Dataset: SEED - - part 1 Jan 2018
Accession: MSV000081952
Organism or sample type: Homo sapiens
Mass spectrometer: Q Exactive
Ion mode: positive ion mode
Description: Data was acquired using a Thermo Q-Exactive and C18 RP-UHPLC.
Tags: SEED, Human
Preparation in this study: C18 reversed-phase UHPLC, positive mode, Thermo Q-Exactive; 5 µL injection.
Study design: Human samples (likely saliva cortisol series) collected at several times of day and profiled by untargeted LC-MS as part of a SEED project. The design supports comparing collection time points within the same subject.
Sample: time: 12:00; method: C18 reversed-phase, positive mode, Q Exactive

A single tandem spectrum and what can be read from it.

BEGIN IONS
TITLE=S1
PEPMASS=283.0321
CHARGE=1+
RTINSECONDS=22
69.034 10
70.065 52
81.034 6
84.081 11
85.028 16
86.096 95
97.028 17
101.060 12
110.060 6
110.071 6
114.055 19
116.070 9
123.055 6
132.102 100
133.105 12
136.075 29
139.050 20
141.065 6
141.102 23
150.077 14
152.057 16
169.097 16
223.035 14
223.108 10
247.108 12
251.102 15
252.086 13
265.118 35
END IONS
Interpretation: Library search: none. No confident formula. Small ions: 150.077 C6H8N5+, 141.065 C6H9N2O2+, 139.050 C6H7N2O2+, 123.055 C6H7N2O+, 116.070 C5H10NO2+, 114.055 C5H8NO2+, 101.060 C5H9O2+, 97.028 C5H5O2+, 85.028 C4H5O2+, 81.034 C5H5O+, 70.065 C4H8N+, 69.034 C4H5O+. Commonly read as 70.065 (proline immonium), though other structures fit.
